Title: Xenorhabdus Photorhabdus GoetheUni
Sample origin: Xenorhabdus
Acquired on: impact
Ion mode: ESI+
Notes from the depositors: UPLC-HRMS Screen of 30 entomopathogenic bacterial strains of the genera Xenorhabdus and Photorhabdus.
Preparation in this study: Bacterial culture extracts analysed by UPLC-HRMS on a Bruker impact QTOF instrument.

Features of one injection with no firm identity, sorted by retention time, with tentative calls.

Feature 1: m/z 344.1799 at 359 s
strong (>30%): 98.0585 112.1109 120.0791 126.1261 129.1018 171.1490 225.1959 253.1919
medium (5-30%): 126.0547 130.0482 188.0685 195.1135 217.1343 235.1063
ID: By mass alone: 126.1261 C8H16N+, 112.1109 C7H14N+. Ranked ion formulas (unconfirmed): C15H26N3O6+ 0.16.

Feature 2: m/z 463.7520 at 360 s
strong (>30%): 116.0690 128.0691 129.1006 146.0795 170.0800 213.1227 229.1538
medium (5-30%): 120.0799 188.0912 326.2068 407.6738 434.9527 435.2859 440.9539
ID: By mass alone: 146.0795 C6H12NO3+, 116.0690 C5H10NO2+.

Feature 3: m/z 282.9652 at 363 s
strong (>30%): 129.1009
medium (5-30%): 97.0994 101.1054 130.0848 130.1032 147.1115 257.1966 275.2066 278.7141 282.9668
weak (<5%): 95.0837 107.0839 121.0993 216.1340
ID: No annotation.

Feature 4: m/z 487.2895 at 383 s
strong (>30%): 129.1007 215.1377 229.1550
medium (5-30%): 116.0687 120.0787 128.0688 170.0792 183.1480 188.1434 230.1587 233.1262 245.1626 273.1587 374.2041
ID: C26H39N4O5+; most likely C26H38N4O5 as [M+H]+. No structure assigned. A better scan would help confirm this. Estimated probability 0.72.

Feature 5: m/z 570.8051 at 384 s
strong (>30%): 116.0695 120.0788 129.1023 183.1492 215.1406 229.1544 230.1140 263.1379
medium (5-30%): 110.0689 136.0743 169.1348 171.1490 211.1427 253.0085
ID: By mass alone: 116.0695 C5H10NO2+.

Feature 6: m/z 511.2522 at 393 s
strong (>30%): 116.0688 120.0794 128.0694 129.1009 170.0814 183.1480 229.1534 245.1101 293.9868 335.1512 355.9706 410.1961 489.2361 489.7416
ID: C27H35N4O6+; most likely C27H34N4O6 as [M+H]+. No structure assigned. A better scan would help confirm this. Estimated probability 0.89.

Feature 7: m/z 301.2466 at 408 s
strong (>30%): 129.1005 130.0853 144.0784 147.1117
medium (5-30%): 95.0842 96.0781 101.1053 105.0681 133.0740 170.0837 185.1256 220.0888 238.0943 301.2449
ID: Best ion formula, uncertain: C16H33N2O3+. A better scan would help confirm this. Estimated probability 0.74.
Ranked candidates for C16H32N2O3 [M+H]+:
  5% C10:0 N-Acyl Lysine, CCCCCCCCCC(=O)NCCCCC(N)C(=O)O
  5% Lys-C10:0, CCCCCCCCCC(=O)NC(CCCCN)C(=O)O
  90% not listed

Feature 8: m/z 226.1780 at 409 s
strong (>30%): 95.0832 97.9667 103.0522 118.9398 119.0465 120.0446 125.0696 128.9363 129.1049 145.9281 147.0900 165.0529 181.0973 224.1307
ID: Best ion formula, uncertain: C13H24NO2+. A better scan would help confirm this. Much of the strong signal is not assigned to this ion.

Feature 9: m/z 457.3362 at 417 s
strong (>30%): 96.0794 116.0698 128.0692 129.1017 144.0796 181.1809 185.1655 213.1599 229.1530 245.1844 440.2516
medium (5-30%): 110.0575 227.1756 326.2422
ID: C23H45N4O5+; most likely C23H44N4O5 as [M+H]+. No structure assigned. A better scan would help confirm this. Estimated probability 0.90.

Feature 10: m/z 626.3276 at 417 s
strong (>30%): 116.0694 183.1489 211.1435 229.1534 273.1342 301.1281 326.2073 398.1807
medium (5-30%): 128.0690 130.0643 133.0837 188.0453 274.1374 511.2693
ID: C31H44N7O7+; most likely C31H43N7O7 as [M+H]+. No structure assigned. Estimated probability 0.80.

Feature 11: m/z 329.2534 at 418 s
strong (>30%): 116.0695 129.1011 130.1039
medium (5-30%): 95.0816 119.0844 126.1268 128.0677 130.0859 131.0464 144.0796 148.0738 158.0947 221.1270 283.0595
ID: C16H33N4O3+; most likely C16H32N4O3 as [M+H]+. No structure assigned. Likely class: Carboxylic acids and derivatives. A better scan would help confirm this. Estimated probability 0.88.
Ranked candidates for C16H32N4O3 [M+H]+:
  16% C10:0 N-Acyl Arginine, CCCCCCCCCC(=O)NC(CCCNC(=N)N)C(=O)O (in silico)
  84% not listed

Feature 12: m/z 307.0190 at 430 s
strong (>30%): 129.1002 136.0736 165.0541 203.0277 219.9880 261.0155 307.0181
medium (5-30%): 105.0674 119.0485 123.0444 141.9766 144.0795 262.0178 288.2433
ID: Composition C13H11N2O3S2+; not identified further. A better scan would help confirm this.

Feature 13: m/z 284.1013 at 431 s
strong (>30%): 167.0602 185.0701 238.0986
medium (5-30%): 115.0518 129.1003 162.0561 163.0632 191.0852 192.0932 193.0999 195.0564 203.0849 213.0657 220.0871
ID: C15H14N3O3+; most likely C15H13N3O3 as [M+H]+. No structure assigned. Likely class: Indoles and derivatives. Estimated probability 0.75.
Ranked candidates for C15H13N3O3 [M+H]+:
  39% 2-(9H-pyrido[3,4-b]indole-3-carbonylamino)propanoic acid, CC(NC(=O)c1cc2c(cn1)[nH]c1ccccc12)C(=O)O
  9% methyl 2-(9H-pyrido[3,4-b]indole-3-carbonylamino)acetate, COC(=O)CNC(=O)c1cc2c(cn1)[nH]c1ccccc12
  52% not listed

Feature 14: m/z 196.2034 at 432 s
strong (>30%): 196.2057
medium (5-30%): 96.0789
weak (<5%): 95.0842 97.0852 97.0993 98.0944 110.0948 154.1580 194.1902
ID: Best ion formula, uncertain: C13H26N+. Estimated probability 0.66.
Ranked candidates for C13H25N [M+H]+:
  11% CCCCCCCCC1=NCCCC1 (in silico)
  9% 5-nonyl-3,4-dihydro-2H-pyrrole, CCCCCCCCCC1=NCCC1
  80% not listed

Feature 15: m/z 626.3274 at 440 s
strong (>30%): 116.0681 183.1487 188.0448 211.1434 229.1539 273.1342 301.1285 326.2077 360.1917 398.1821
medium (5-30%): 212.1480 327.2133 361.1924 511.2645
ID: Fragments: 398.1821 C20H24N5O4+, 211.1434 C11H19N2O2+, 188.0448 C9H6N3O2+, 183.1487 C10H19N2O+. C31H44N7O7+; most likely C31H43N7O7 as [M+H]+. No structure assigned. Estimated probability 0.70.

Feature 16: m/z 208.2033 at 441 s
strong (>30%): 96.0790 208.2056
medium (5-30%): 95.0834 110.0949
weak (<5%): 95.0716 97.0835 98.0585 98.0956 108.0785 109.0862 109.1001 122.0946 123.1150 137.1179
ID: C14H26N+; most likely C14H25N as [M+H]+. No structure assigned. A better scan would help confirm this. Estimated probability 0.72.
Ranked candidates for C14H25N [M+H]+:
  31% Koreenceine A, CCCCCCCC=CC1=NCCCC1
  69% not listed

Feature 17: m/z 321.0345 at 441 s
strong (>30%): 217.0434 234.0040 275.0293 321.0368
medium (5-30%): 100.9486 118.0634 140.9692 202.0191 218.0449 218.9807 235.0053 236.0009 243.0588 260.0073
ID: Neutral losses: CH2O2 to 275.0293. Fragments: 275.0293 C13H11N2OS2+, 234.0040 C11H8NOS2+. C14H13N2O3S2+; most likely C14H12N2O3S2 as [M+H]+. No structure assigned. Estimated probability 0.79.
Ranked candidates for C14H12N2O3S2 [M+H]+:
  13% COc1ccccc1-c1nc(C2=NC(C(=O)O)CS2)cs1 (in silico)
  87% not listed

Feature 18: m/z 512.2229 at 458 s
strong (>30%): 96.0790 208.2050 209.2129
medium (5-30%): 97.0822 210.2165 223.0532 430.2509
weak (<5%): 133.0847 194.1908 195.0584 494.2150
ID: Ranked ion formulas (unconfirmed): C24H38N3O5S2+ 0.09.

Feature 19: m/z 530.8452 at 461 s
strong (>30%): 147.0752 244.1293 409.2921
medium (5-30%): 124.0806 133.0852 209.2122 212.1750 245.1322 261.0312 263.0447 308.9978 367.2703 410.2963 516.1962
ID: No annotation.

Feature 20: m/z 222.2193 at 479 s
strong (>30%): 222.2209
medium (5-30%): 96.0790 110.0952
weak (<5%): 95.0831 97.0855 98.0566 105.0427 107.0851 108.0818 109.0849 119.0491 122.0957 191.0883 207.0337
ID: C15H28N+; most likely C15H27N as [M+H]+. No structure assigned. A better scan would help confirm this. Estimated probability 0.74.
Ranked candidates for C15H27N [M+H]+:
  11% CCCCCCCCC=CC1=NCCCC1 (in silico)
  89% not listed

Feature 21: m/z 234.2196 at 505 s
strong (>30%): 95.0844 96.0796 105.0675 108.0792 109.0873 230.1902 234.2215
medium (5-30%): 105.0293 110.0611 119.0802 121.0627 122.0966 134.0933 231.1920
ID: Best ion formula, uncertain: C16H28N+. Estimated probability 0.62.
Ranked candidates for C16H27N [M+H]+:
  10% CC1CC2CCCCCCCC=CC=C2N1C
  90% not listed

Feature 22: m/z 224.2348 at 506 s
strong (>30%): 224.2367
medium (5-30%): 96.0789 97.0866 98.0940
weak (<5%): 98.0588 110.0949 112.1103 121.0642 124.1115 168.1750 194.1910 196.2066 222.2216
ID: Ranked ion formulas (unconfirmed): C15H30N+ 0.71. The first would be C15H29N as [M+H]+. Assuming C15H30N+: assigned ions: 124.1115 C8H14N+, 110.0949 C7H12N+, 98.0940 C6H12N+, 96.0789 C6H10N+.

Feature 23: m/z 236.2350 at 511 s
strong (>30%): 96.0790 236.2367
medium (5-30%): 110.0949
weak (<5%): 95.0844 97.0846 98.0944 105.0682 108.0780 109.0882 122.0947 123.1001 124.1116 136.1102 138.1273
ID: Best ion formula, uncertain: C16H30N+. Estimated probability 0.65.

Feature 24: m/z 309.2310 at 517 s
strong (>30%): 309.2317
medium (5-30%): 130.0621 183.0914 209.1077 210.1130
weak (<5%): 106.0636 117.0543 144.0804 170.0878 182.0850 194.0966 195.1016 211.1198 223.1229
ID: Fragment formulas: 209.1077 C14H13N2+, 183.0914 C12H11N2+. C21H29N2+; most likely C21H28N2 as [M+H]+. No structure assigned. Estimated probability 0.85.

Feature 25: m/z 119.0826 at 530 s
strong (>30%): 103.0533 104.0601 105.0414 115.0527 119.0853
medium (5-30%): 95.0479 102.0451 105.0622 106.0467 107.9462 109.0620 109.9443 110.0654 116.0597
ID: Best ion formula, uncertain: C9H11+.

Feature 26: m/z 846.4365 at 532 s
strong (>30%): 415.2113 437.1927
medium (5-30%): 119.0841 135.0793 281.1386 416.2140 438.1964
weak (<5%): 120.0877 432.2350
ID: Best ion formula, uncertain: C48H64NO12+. This ion alone may not settle the call. Estimated probability 0.72.

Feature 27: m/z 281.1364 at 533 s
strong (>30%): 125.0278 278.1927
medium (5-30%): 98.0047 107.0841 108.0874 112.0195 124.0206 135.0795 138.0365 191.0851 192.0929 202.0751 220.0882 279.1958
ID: Neutral losses: C6H10O4 to 135.0795. Composition C15H21O5+; not identified further. A better scan would help confirm this. Much of the strong signal is not assigned to this ion.

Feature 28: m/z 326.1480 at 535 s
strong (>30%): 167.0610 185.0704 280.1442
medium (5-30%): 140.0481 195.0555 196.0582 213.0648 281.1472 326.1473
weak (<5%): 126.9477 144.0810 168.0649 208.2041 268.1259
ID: C18H20N3O3+; most likely C18H19N3O3 as [M+H]+. No structure assigned. Estimated probability 0.98.
Ranked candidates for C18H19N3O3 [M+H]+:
  12% CCC(C)C(NC(=O)c1cc2c(cn1)[nH]c1ccccc12)C(=O)O
  9% CCC(C)C(NC(=O)c1nccc2c1[nH]c1ccccc12)C(=O)O (in silico)
  5% CC(C)CC(NC(=O)c1cc2c(cn1)[nH]c1ccccc12)C(=O)O
  74% not listed

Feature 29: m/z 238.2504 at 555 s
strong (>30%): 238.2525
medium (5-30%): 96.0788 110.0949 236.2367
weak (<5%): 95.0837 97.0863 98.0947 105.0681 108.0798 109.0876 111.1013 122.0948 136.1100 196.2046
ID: Best ion formula, uncertain: C16H32N+. A better scan would help confirm this. Estimated probability 0.69.
